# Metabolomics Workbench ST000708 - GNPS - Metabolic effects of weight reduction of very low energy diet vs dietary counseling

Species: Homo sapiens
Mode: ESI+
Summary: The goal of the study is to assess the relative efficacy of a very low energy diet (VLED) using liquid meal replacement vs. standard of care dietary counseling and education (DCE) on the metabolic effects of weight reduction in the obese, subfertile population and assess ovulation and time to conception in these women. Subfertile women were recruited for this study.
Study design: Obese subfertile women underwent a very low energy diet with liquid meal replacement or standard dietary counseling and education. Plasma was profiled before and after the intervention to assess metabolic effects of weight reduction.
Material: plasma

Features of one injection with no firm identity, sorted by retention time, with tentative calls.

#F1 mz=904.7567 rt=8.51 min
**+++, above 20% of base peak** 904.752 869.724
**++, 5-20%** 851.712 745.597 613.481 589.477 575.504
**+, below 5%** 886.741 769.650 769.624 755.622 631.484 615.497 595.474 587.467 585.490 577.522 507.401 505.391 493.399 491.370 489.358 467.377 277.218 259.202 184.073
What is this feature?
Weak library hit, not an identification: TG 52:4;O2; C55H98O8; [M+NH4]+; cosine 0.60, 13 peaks. Precursor loses H2O + NH3 to 869.724.

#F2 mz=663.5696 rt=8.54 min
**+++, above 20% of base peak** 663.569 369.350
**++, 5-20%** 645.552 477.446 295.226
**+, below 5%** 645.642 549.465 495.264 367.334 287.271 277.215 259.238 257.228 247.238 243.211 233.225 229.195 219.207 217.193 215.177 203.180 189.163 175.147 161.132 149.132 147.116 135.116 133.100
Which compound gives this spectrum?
Likely formula C45H74O3 ([M+H]+, ion C45H75O3+). Likely class: Steroids and steroid derivatives.
Candidates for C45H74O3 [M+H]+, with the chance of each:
  CCCCCc1oc(CCCCCCC(=O)OC2CCC3(C)C(=CCC4C3CCC3(C)C(C(C)CCCC(C)C)CCC43)C2)c(C)c1C, p=14%
  something else, p=86%

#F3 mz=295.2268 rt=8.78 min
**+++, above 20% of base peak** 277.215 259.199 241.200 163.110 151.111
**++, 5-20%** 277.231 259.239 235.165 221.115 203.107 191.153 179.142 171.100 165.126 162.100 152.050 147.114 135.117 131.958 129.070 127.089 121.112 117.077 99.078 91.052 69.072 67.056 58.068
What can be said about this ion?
Small ions: 135.117 C10H15+.

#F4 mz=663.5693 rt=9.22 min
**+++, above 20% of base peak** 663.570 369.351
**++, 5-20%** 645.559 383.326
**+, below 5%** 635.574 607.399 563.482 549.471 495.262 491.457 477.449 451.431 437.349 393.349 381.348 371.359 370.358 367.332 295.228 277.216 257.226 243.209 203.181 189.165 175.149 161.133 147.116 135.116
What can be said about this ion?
Likely formula C45H74O3 ([M+H]+, ion C45H75O3+). Likely class: Steroids and steroid derivatives.

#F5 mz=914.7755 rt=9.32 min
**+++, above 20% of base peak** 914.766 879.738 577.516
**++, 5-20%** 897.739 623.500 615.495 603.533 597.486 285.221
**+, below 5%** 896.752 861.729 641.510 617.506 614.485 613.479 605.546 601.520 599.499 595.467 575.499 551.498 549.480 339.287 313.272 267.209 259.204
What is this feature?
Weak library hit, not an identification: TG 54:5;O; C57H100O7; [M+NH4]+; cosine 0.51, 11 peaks. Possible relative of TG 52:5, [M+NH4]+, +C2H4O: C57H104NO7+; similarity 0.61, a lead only. Precursor loses H2O + NH3 to 879.738.

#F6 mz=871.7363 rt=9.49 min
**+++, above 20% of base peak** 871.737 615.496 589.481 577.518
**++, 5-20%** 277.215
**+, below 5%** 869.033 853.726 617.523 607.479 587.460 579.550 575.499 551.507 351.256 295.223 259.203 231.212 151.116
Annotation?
Fragments: 615.496 C39H67O5+, 589.481 C37H65O5+, 577.518 C37H69O4+. Best ion formula, uncertain: C55H99O7+.

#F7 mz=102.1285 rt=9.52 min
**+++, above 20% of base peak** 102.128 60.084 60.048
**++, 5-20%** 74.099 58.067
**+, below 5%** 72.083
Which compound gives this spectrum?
Best ion formula, uncertain: C6H16N+. Some main peaks are unassigned, so the spectrum may be mixed.

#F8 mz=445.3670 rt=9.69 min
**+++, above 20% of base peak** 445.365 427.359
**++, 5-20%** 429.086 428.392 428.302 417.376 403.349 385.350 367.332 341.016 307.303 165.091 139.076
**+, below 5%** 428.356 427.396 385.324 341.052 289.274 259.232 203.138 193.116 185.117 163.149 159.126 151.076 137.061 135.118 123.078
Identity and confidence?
Main product ions: 427.359 C29H47O2+, 289.274 C17H37O3+, 165.091 C10H13O2+, 139.076 C8H11O2+. Best ion formula, uncertain: C29H49O3+.
